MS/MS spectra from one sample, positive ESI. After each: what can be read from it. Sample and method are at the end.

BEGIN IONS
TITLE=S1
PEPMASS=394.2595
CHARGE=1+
107.0858 30 C8H11+
121.1014 25 C9H13+
189.1279 23 C13H17O+
203.1442 23 C14H19O+
211.1125 33 C15H15O+
226.1439 23 C12H20NO3+
228.1390 60
231.1386 47 C15H19O2+
253.1224 25
270.1490 40
285.1489 47
302.1754 44
313.1438 100
344.1895 22
345.1695 25
345.2075 21 C21H29O4+
376.3008 89
394.2574 24 precursor
END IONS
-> Ion formula probably C22H36NO5+. (p = 0.57). Elutes at 604 s.

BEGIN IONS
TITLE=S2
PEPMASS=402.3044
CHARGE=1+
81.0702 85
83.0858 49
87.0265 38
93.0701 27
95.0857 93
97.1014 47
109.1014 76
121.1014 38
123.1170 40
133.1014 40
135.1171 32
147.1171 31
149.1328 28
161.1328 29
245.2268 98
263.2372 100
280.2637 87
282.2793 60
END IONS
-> Formula candidates: C22H44NO3S+, score 0.86. Top candidate: [M+H]+ of C22H43NO3S. If C22H44NO3S+: main product ions: 282.2793 C18H36NO+, 280.2637 C18H34NO+, 263.2372 C18H31O+, 161.1328 C12H17+, 149.1328 C11H17+, 147.1171 C11H15+, 135.1171 C10H15+, 133.1014 C10H13+, 123.1170 C9H15+, 121.1014 C9H13+, 109.1014 C8H13+, 97.1014 C7H13+, 95.0857 C7H11+, 93.0701 C7H9+, 87.0265 C4H7S+, 83.0858 C6H11+, 81.0702 C6H9+. Elutes at 605 s.

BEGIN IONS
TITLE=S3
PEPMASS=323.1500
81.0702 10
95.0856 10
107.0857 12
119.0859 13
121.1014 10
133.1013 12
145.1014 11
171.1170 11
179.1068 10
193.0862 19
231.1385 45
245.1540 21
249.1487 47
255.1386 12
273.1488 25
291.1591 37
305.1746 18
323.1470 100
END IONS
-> Mass differences fit C2H2O3 to 249.1487. Low-mass fragments fit 171.1170 C13H15+, 145.1014 C11H13+, 133.1013 C10H13+, 121.1014 C9H13+, 119.0859 C9H11+, 107.0857 C8H11+, 95.0856 C7H11+, 81.0702 C6H9+. Formula candidates: C17H23O6+, score 0.47. Elutes at 606 s.

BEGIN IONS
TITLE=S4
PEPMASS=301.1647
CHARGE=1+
81.0702 4 C6H9+
95.0857 3
107.0858 3
109.1013 4
111.0079 13 C5H3O3+
119.0858 3
133.1012 4
139.0028 100
153.0186 9 C7H5O4+
157.0135 72 C6H5O5+
157.1015 3
159.1171 3
171.0291 91 C7H7O5+
171.1170 3
199.1486 4
255.2111 9
283.1689 4
301.1624 8 precursor
END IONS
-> Likely formula C15H24O6 ([M+H]+, ion C15H25O6+). (p = 0.82). Elutes at 607 s.
Candidates for C15H24O6 [M+H]+, with the chance of each: CCCCOC(=O)C=C(CC(=O)OCCCC)C(=O)OC (in silico): 0.10 | CCCCOC(=O)CC(=CC(=O)OC)C(=O)OCCCC (in silico): 0.06 | not listed: 0.84

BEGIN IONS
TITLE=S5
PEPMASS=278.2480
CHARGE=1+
81.0702 100 C6H9+
93.0700 31 C7H9+
95.0857 95 C7H11+
107.0856 36 C8H11+
109.1014 54 C8H13+
121.1015 38 C9H13+
123.1170 33 C9H15+
131.0856 22 C10H11+
135.1171 32 C10H15+
149.1331 27 C11H17+
163.1485 25 C12H19+
173.1329 24
218.1637 21
237.1756 58
243.2111 56 C18H27+
246.1573 47
261.2217 87 C18H29O+
278.2484 40 precursor
END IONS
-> Likely the lipid FA 18:3 amide (C18H31NO, [M+H]+). (p = 0.73). Elutes at 617 s.

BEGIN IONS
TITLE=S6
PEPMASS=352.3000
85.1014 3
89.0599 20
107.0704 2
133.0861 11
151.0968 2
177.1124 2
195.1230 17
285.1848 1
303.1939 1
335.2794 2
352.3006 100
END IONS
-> Low-mass fragments fit 151.0968 C6H15O4+, 133.0861 C6H13O3+, 107.0704 C4H11O3+, 89.0599 C4H9O2+, 85.1014 C6H13+. Commonly read as 133.0861 (polyethylene glycol unit), 89.0599 (polyethylene glycol unit), though other structures fit. Elutes at 618 s.

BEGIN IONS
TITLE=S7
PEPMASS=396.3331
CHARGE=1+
85.1014 14 C6H13+
89.0599 100 C4H9O2+
129.0911 7 C7H13O2+
130.0947 3
133.0861 76 C6H13O3+
151.0967 7 C6H15O4+
177.1124 12 C8H17O4+
195.1230 6 C8H19O5+
239.1492 70 C10H23O6+
378.3165 2
379.3061 12 C20H43O6+
END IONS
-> Tentatively 2-[2-[2-[2-(2-decoxyethoxy)ethoxy]ethoxy]ethoxy]ethanol, CCCCCCCCCCOCCOCCOCCOCCOCCO or a related isomer (C20H42O6, [M+NH4]+). Class: Organooxygen compounds. (p = 0.57). Elutes at 619 s.
Candidates for C20H42O6 [M+NH4]+, with the chance of each: 2-[2-[2-[2-(2-decoxyethoxy)ethoxy]ethoxy]ethoxy]ethanol, CCCCCCCCCCOCCOCCOCCOCCOCCO: 0.57 | CCCCC(C)CCCCOCCOCCOCCOCCOCCO: 0.06 | CCCCCC(CCC)COCCOCCOCCOCCOCCO: 0.04 | not listed: 0.33

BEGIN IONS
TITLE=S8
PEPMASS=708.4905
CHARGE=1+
87.0442 20 C4H7O2+
89.0599 100 C4H9O2+
119.0863 6 C9H11+
121.0651 22 C8H9O+
131.0705 10 C6H11O3+
133.0861 69 C6H13O3+
147.0809 18 C10H11O+
149.0969 7 C10H13O+
165.0912 11 C10H13O2+
175.0976 8 C8H15O4+
177.1131 20 C8H17O4+
191.1077 6 C12H15O2+
221.1393 6 C10H21O5+
233.1905 35 C16H25O+
277.2169 40 C18H29O2+
321.2446 7
691.4618 10 C36H67O12+
708.4836 9 precursor
END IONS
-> [M+NH4]+ of C36H66O12; best candidate, uncertain: Octoxynol-11, CC(C)(C)CC(C)(C)c1ccc(OCCOCCOCCOCCOCCOCCOCCOCCOCCOCCOCCO)cc1. (p = 0.57). Elutes at 620 s.
Candidates for C36H66O12 [M+NH4]+, with the chance of each: Octoxynol-11, CC(C)(C)CC(C)(C)c1ccc(OCCOCCOCCOCCOCCOCCOCCOCCOCCOCCOCCO)cc1: 0.57 | CCCCCCCCc1ccc(OCCOCCOCCOCCOCCOCCOCCOCCOCCOCCOCCO)cc1: 0.08 | not listed: 0.35

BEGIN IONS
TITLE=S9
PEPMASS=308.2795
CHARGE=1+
81.0703 3
83.0859 3
85.1014 23 C6H13+
89.0599 100
95.0859 4
107.0705 5 C4H11O3+
109.1017 4
119.0863 3
133.0861 28
151.0968 88 C6H15O4+
216.1486 3
248.1745 3
259.1715 3
276.1433 3
276.1690 4
276.1990 3
290.2214 3
291.2533 25 C16H35O4+
END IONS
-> Tentatively 2-[2-(2-decoxyethoxy)ethoxy]ethanol, CCCCCCCCCCOCCOCCOCCO or a related isomer (C16H34O4, [M+NH4]+). Class: Organooxygen compounds. (p = 0.55). Elutes at 622 s.
Candidates for C16H34O4 [M+NH4]+, with the chance of each: 2-[2-(2-decoxyethoxy)ethoxy]ethanol, CCCCCCCCCCOCCOCCOCCO: 0.55 | 2-[2-[2-(8-methylnonoxy)ethoxy]ethoxy]ethanol, CC(C)CCCCCCCOCCOCCOCCO: 0.11 | not listed: 0.34

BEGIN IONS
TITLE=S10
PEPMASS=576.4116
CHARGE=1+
87.0443 13 C4H7O2+
89.0599 100 C4H9O2+
121.0650 33 C8H9O+
131.0706 6 C6H11O3+
133.0862 79 C6H13O3+
147.0807 17 C10H11O+
149.0963 5 C10H13O+
165.0914 27 C10H13O2+
177.1127 25 C8H17O4+
191.1071 4 C12H15O2+
209.1174 9 C12H17O3+
221.1377 5 C10H21O5+
233.1906 32 C16H25O+
277.2164 50 C18H29O2+
321.2428 9
447.2596 18 C22H39O9+
559.3851 26 C30H55O9+
576.4102 9 precursor
END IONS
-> [M+NH4]+ of C30H54O9; best candidate, uncertain: Anapoe-X-114, CC(C)(C)CC(C)(C)c1ccc(OCCOCCOCCOCCOCCOCCOCCOCCO)cc1. (p = 0.53). Elutes at 623 s.
Candidates for C30H54O9 [M+NH4]+, with the chance of each: Anapoe-X-114, CC(C)(C)CC(C)(C)c1ccc(OCCOCCOCCOCCOCCOCCOCCOCCO)cc1: 0.53 | CCCCCCCCc1ccc(OCCOCCOCCOCCOCCOCCOCCOCCO)cc1: 0.11 | not listed: 0.36

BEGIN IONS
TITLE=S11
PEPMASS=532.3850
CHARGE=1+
82.0654 11
87.0443 13 C4H7O2+
89.0599 100
109.1014 17 C8H13+
118.0420 63 C8H6O+•
121.0650 46 C8H9O+
133.0862 82
147.0808 19 C10H11O+
165.0914 37 C10H13O2+
177.1128 23
209.1176 17 C12H17O3+
233.1905 38 C16H25O+
277.2165 49 C18H29O2+
321.2428 11
324.2093 22
352.2046 39
403.2337 41 C20H35O8+
515.3599 39 C28H51O8+
END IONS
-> [M+NH4]+ of C28H50O8; best candidate, uncertain: CC(C)(C)CC(C)(C)c1ccc(OCCOCCOCCOCCOCCOCCOCCO)cc1. Class: Benzene and substituted derivatives. (p = 0.69). Elutes at 624 s.
Candidates for C28H50O8 [M+NH4]+, with the chance of each: CC(C)(C)CC(C)(C)c1ccc(OCCOCCOCCOCCOCCOCCOCCO)cc1: 0.69 | not listed: 0.31

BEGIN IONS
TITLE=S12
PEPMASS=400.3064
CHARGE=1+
89.0599 39
93.0700 6 C7H9+
121.0650 54 C8H9O+
133.0861 21
147.0807 5 C10H11O+
165.0914 38 C10H13O2+
177.1126 6
183.1019 4
209.1176 10 C12H17O3+
227.1282 2
233.1904 5
271.1543 100 C14H23O5+ (piece *c1ccc(OCCOCCOCCOCCO)cc1)
277.2163 5
383.2801 9 C22H39O5+
END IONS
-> Likely Triton X-45(n=4), CC(C)(C)CC(C)(C)c1ccc(OCCOCCOCCOCCO)cc1 (C22H38O5, [M+NH4]+). Class: Benzene and substituted derivatives. (p = 0.79). Elutes at 625 s.
Candidates for C22H38O5 [M+NH4]+, with the chance of each: Triton X-45(n=4), CC(C)(C)CC(C)(C)c1ccc(OCCOCCOCCOCCO)cc1: 0.79 | not listed: 0.21

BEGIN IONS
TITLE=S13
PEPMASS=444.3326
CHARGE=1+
87.0445 3
89.0599 61
91.0542 2
93.0701 6 C7H9+
121.0650 58 C8H9O+
133.0862 49
147.0808 9 C10H11O+
149.0969 2
165.0914 44 C10H13O2+
177.1129 8
209.1176 16 C12H17O3+
227.1279 4 C12H19O4+
233.1906 16 C16H25O+ (piece *CCOc1ccc(C(C)(C)CC(C)(C)C)cc1)
271.1536 3
277.2165 18
315.1807 100 C16H27O6+ (piece *c1ccc(OCCOCCOCCOCCOCCO)cc1)
321.2441 2
427.3065 26 C24H43O6+
END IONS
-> Likely CC(C)(C)CC(C)(C)c1ccc(OCCOCCOCCOCCOCCO)cc1 (C24H42O6, [M+NH4]+). Class: Benzene and substituted derivatives. (p = 0.76). Elutes at 625 s.
Candidates for C24H42O6 [M+NH4]+, with the chance of each: CC(C)(C)CC(C)(C)c1ccc(OCCOCCOCCOCCOCCO)cc1: 0.76 | not listed: 0.24

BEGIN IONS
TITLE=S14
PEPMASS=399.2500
81.0702 13 C6H9+
83.0858 30 C6H11+
93.0701 9 C7H9+
95.0858 12 C7H11+
98.9844 17 H4O4P+
101.0963 35 C6H13O+ (piece *CCOCCCC)
107.0857 11 C8H11+
109.1014 10 C8H13+
121.1014 11 C9H13+
133.1012 7 C10H13+
143.0107 16 C2H8O5P+
147.1172 8 C11H15+
189.0527 8 C4H14O6P+
199.0734 100 C6H16O5P+
277.2173 7
299.1622 42 C12H28O6P+ (piece *OP(=O)(OCCOCCCC)OCCOCCCC)
381.3357 19
399.2522 10 precursor
END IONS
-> Likely Tri(butoxyethyl)phosphate, CCCCOCCOP(=O)(OCCOCCCC)OCCOCCCC (C18H39O7P, [M+H]+). Class: Organic phosphoric acids and derivatives. (p = 0.87). Elutes at 626 s.
Candidates for C18H39O7P [M+H]+, with the chance of each: Tri(butoxyethyl)phosphate, CCCCOCCOP(=O)(OCCOCCCC)OCCOCCCC: 0.87 | not listed: 0.13

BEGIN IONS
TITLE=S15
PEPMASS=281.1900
81.0702 13 C6H9+
95.0857 12 C7H11+
105.0701 10 C8H9+
109.1014 9 C8H13+
119.0858 12 C9H11+
121.1014 7 C9H13+
133.1014 10 C10H13+
147.1171 12 C11H15+
197.1329 9 C15H17+
203.1801 11
221.1335 19 C17H17+
221.1905 11
225.1283 8 C16H17O+
239.1437 10 C17H19O+
249.1855 25
253.1955 8 C19H25+
263.1811 7
281.1919 100 precursor
END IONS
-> Composition C20H25O+; not identified further. (p = 1.00). Elutes at 629 s.

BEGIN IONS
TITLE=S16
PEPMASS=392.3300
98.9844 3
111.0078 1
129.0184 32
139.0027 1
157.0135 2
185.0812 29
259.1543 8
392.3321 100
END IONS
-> Low-mass fragments fit 157.0135 C6H5O5+, 129.0184 C5H5O4+. Elutes at 631 s.

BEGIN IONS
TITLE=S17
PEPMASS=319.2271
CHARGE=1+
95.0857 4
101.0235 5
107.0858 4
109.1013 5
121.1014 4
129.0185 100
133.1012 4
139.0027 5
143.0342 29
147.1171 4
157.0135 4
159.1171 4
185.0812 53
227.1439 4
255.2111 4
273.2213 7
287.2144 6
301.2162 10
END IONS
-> Composition C20H31O3+; not identified further. A better scan would help confirm this. Some main peaks are unassigned, so the spectrum may be mixed. Elutes at 631 s.

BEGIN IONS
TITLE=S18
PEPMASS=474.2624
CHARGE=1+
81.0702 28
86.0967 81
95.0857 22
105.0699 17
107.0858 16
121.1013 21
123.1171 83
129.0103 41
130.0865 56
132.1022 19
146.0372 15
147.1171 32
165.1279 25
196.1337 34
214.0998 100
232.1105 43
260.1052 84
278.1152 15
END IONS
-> Formula candidates: C23H41NO7P+, score 0.64. Top candidate: [M+H]+ of C23H40NO7P. If C23H41NO7P+: main product ions: 278.1152 C11H21NO5P+, 260.1052 C11H19NO4P+, 232.1105 C10H19NO3P+, 196.1337 C11H18NO2+, 165.1279 C11H17O+, 147.1171 C11H15+, 132.1022 C6H14NO2+, 130.0865 C6H12NO2+, 123.1171 C9H15+, 121.1013 C9H13+, 107.0858 C8H11+, 105.0699 C8H9+, 95.0857 C7H11+, 86.0967 C5H12N+, 81.0702 C6H9+. Elutes at 631 s.

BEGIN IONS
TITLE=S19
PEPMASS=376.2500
81.0702 48 C6H9+
95.0857 36 C7H11+
105.0701 44 C8H9+
109.1014 50 C8H13+
111.0807 50 C7H11O+
119.0858 35 C9H11+
125.0600 41 C7H9O2+
131.0856 26 C10H11+
133.1014 28 C10H13+
143.0707 75 C7H11O3+
145.1015 40 C11H13+
157.1017 28 C12H13+
175.0971 40 C8H15O4+
177.0913 28 C11H13O2+
197.1330 25 C15H17+
243.1383 81 C16H19O2+
257.1537 30 C17H21O2+
299.2007 100 C20H27O2+
END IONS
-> Likely formula C22H30O4 ([M+NH4]+, ion C22H34NO4+). A better scan would help confirm this. (p = 0.78). Elutes at 633 s.

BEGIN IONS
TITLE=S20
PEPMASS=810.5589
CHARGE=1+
85.1014 17 C6H13+
87.0443 31 C4H7O2+
89.0599 100 C4H9O2+
121.0650 12 C8H9O+
131.0705 12 C6H11O3+
133.0862 68 C6H13O3+
135.0806 5 C9H11O+
147.0806 10 C10H11O+
149.0964 7 C10H13O+
163.1120 4 C11H15O+
165.0913 7 C10H13O2+
175.0971 6 C8H15O4+
177.1127 18 C8H17O4+
247.2060 22 C17H27O+
273.2211 4
291.2318 29 C19H31O2+
447.3470 4
810.5698 4
END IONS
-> Tentatively CCCCCCCCCc1ccc(OCCOCCOCCOCCOCCOCCOCCOCCOCCOCCOCCOCCOCCO)cc1 or a related isomer (C41H76O14, [M+NH4]+). Class: Phenol ethers. (p = 0.52). Elutes at 634 s.
Candidates for C41H76O14 [M+NH4]+, with the chance of each: CCCCCCCCCc1ccc(OCCOCCOCCOCCOCCOCCOCCOCCOCCOCCOCCOCCOCCO)cc1: 0.23 | CCCCCCC(C)(C)c1ccc(OCCOCCOCCOCCOCCOCCOCCOCCOCCOCCOCCOCCOCCO)cc1: 0.05 | CCC(C)CCC(CC)c1ccc(OCCOCCOCCOCCOCCOCCOCCOCCOCCOCCOCCOCCOCCO)cc1: 0.05 | CCCCCC(C)(CC)c1ccc(OCCOCCOCCOCCOCCOCCOCCOCCOCCOCCOCCOCCOCCO)cc1: 0.03 | not listed: 0.64

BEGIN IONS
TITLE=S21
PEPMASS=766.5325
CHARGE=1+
85.1014 19 C6H13+
87.0443 29 C4H7O2+
89.0599 100 C4H9O2+
121.0650 12 C8H9O+
131.0705 9 C6H11O3+
133.0862 67 C6H13O3+
135.0808 5 C9H11O+
147.0807 11 C10H11O+
149.0963 7 C10H13O+
163.1120 5 C11H15O+
165.0913 6 C10H13O2+
175.0968 6 C8H15O4+
177.1127 17 C8H17O4+
247.2061 24 C17H27O+
273.2215 4 C19H29O+
291.2320 30 C19H31O2+
335.2588 5 C21H35O3+
447.3477 4
END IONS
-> Tentatively CCCCCCCCCc1ccc(OCCOCCOCCOCCOCCOCCOCCOCCOCCOCCOCCOCCO)cc1 or a related isomer (C39H72O13, [M+NH4]+). (p = 0.52). Elutes at 636 s.
Candidates for C39H72O13 [M+NH4]+, with the chance of each: CCCCCCCCCc1ccc(OCCOCCOCCOCCOCCOCCOCCOCCOCCOCCOCCOCCO)cc1: 0.33 | CCCCCCC(C)(C)c1ccc(OCCOCCOCCOCCOCCOCCOCCOCCOCCOCCOCCOCCO)cc1: 0.04 | not listed: 0.63

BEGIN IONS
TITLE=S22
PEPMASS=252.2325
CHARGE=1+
81.0702 81 C6H9+
83.0858 32 C6H11+
93.0701 19 C7H9+
95.0857 100 C7H11+
97.1014 29 C7H13+
109.1014 54 C8H13+
119.0858 22 C9H11+
121.1013 30 C9H13+
123.1171 33 C9H15+
133.1014 34 C10H13+
135.1171 28 C10H15+
137.1327 34 C10H17+
147.1170 27
151.1484 28 C11H19+
161.1326 25
217.1956 95 C16H25+
235.2061 78 C16H27O+
252.2319 94 precursor
END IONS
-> Likely formula C16H29NO ([M+H]+, ion C16H30NO+). (p = 0.81). Elutes at 636 s.

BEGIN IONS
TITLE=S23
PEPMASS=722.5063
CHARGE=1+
85.1014 22 C6H13+
87.0443 24 C4H7O2+
89.0599 100 C4H9O2+
121.0650 17 C8H9O+
131.0706 10 C6H11O3+
133.0862 73 C6H13O3+
135.0807 7 C9H11O+
147.0806 13 C10H11O+
149.0965 9 C10H13O+
163.1121 5 C11H15O+
165.0913 9 C10H13O2+
175.0967 6 C8H15O4+
177.1126 21 C8H17O4+
191.1068 5 C12H15O2+
247.2060 25 C17H27O+
291.2319 36 C19H31O2+
447.3491 5
705.4807 6 C37H69O12+
END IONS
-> Tentatively CCCCCCCCCc1ccc(OCCOCCOCCOCCOCCOCCOCCOCCOCCOCCOCCO)cc1 or a related isomer (C37H68O12, [M+NH4]+). Class: Phenol ethers. (p = 0.52). Elutes at 637 s.
Candidates for C37H68O12 [M+NH4]+, with the chance of each: CCCCCCCCCc1ccc(OCCOCCOCCOCCOCCOCCOCCOCCOCCOCCOCCO)cc1: 0.34 | CCCCCCC(C)(C)c1ccc(OCCOCCOCCOCCOCCOCCOCCOCCOCCOCCOCCO)cc1: 0.09 | CCC(C)CCC(CC)c1ccc(OCCOCCOCCOCCOCCOCCOCCOCCOCCOCCOCCO)cc1: 0.04 | not listed: 0.53

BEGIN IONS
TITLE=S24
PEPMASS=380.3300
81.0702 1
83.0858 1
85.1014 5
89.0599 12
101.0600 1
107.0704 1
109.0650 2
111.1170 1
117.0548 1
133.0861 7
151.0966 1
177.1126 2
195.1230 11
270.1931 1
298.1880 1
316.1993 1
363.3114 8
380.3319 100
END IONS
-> Low-mass fragments fit 133.0861 C6H13O3+, 117.0548 C5H9O3+, 109.0650 C7H9O+, 107.0704 C4H11O3+, 101.0600 C5H9O2+, 89.0599 C4H9O2+, 85.1014 C6H13+, 83.0858 C6H11+, 81.0702 C6H9+. Commonly read as 133.0861 (polyethylene glycol unit), 89.0599 (polyethylene glycol unit), though other structures fit. Elutes at 638 s.

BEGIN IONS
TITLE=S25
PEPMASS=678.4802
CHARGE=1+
85.1013 20 C6H13+
87.0442 22 C4H7O2+
89.0598 100 C4H9O2+
121.0649 19 C8H9O+
131.0704 9 C6H11O3+
133.0861 72 C6H13O3+
135.0806 6 C9H11O+
147.0806 11 C10H11O+
149.0963 8 C10H13O+
163.1120 5 C11H15O+
165.0913 10 C10H13O2+
175.0968 6 C8H15O4+
177.1125 20 C8H17O4+
247.2059 23 C17H27O+
291.2318 36 C19H31O2+
335.2586 6 C21H35O3+
661.4547 7 C35H65O11+
678.4837 5 precursor
END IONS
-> Tentatively CCCCCCCCCc1ccc(OCCOCCOCCOCCOCCOCCOCCOCCOCCOCCO)cc1 or a related isomer (C35H64O11, [M+NH4]+). Class: Phenol ethers. (p = 0.52). Elutes at 638 s.
Candidates for C35H64O11 [M+NH4]+, with the chance of each: CCCCCCCCCc1ccc(OCCOCCOCCOCCOCCOCCOCCOCCOCCOCCO)cc1: 0.18 | CCCCCCC(C)(C)c1ccc(OCCOCCOCCOCCOCCOCCOCCOCCOCCOCCO)cc1: 0.14 | CC(C)CC(C)CC(C)c1ccc(OCCOCCOCCOCCOCCOCCOCCOCCOCCOCCO)cc1: 0.06 | not listed: 0.62

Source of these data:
Source given for the study: environmental samples
MS platform: Q Exactive
Preparation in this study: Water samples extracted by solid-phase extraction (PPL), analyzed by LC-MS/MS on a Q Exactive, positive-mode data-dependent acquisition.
Extract: solid-phase extraction (PPL)
Setting: coral reef, Moorea
Material: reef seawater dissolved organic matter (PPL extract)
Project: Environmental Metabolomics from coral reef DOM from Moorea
Tags: DOM, Coral Reef, Moorea, Diossolved Organic Matter, Environmental Metabolomics
Repository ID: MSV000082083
